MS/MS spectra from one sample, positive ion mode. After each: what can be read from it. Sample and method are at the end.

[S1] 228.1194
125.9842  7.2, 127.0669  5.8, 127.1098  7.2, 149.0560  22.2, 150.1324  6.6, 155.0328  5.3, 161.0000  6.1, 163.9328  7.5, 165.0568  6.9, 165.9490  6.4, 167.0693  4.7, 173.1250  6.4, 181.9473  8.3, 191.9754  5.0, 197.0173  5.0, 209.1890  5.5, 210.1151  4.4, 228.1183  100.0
Best ion formula, uncertain: C9H19NNaO4+. Another ion of the same compound would help confirm this. RT = 51 s

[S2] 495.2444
85.0232  7.8, 127.0343  10.3, 135.1142  8.8, 145.0466  17.9, 153.0920  4.2 <C9H13O2+>, 153.1251  100.0 <C10H17O+>, 154.1272  8.2, 163.0586  19.0 <C6H11O5+>, 251.1283  5.7 <C14H19O4+>, 267.1529  6.3, 281.1364  3.7, 289.0929  5.8 <C12H17O8+>, 295.1348  9.9 <C12H23O8+>, 296.1343  3.9, 307.1539  3.9, 325.1164  3.8, 493.1728  4.4, 493.2228  4.2
Best ion formula, uncertain: C22H39O12+. Estimated probability 0.65. RT = 155 s

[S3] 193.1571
95.0816  2.9, 105.0650  3.9, 107.0823  3.0, 109.0939  7.3, 119.0808  6.6, 121.0994  5.8 <C9H13+ (C4H8O lost)>, 123.0780  9.1, 123.1140  2.4, 133.0991  3.1 <C10H13+ (C3H8O lost)>, 135.1147  32.9 <C10H15+ (C3H6O lost)>, 137.0945  5.1 <C9H13O+ (C4H8 lost)>, 149.1281  5.2, 151.1444  4.7, 161.0566  2.0, 165.1627  1.9 <C12H21+ (CO lost)>, 166.1623  1.9, 175.1455  18.9 <C13H19+ (H2O lost)>, 193.1571  100.0 <C13H21O+ precursor>
Best ion formula, uncertain: C13H21O+. Estimated probability 0.86. RT = 167 s.
Structure candidates for C13H20O [M+H]+, most likely first: beta-ionone, CC(=O)C=CC1=C(C)CCCC1(C)C: 25%; Ionone, CC(=O)C=CC1C(C)=CCCC1(C)C: 8%; Cycloionone, CC1=CC=C2C(C)(C)CCCC2(C)O1: 5%; not listed: 62%

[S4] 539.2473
87.0396  6.0, 144.0728  5.3, 149.0573  10.9, 151.0362  16.6 <C6H8NaO3+>, 210.1114  4.9, 230.0684  12.5, 285.0633  5.7, 313.0940  9.8, 325.2008  5.3 <C18H29O5+>, 330.1048  12.3, 331.0859  5.3, 331.1248  5.7 <C11H23O11+>, 477.2436  11.5 <C24H38NaO8+ (CH2O3 lost)>, 536.2914  12.2, 536.7869  4.9, 537.2307  12.7, 537.3115  10.5, 539.2468  100.0 <C25H40NaO11+ precursor>
Best ion formula, uncertain: C25H40NaO11+. Another ion of the same compound would help confirm this. Estimated probability 0.73. RT = 175 s

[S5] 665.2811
145.0832  100.0, 191.0876  13.0, 249.1119  10.5 <C14H17O4+>, 249.1414  11.3, 299.1251  11.6 <C18H19O4+>, 331.1545  91.2 <C19H23O5+>, 332.1555  22.3, 335.1270  23.8 <C21H19O4+>, 337.1978  11.6 <C19H29O5+>, 343.1583  28.2 <C13H27O10+>, 349.1617  57.0 <C19H25O6+>, 349.2007  31.7 <C20H29O5+>, 351.1746  10.7 <C26H23O+>, 351.2100  16.6 <C27H27+>, 379.1561  19.5, 421.1667  22.9 <C18H29O11+>, 439.1754  11.3, 647.2571  11.9
Best ion formula, uncertain: C33H45O14+. Estimated probability 0.54. RT = 186 s

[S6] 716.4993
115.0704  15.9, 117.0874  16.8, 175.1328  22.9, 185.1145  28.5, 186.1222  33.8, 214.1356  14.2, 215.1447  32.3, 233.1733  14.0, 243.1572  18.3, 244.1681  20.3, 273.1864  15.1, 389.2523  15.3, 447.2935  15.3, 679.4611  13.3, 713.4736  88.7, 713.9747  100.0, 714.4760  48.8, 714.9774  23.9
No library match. Formula: undetermined. RT = 359 s

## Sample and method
Sample origin: Homo sapiens
Mass spectrometer: maXis
Material: skin
Clinical group: healthy
Study: DrugMetabolism
Keywords: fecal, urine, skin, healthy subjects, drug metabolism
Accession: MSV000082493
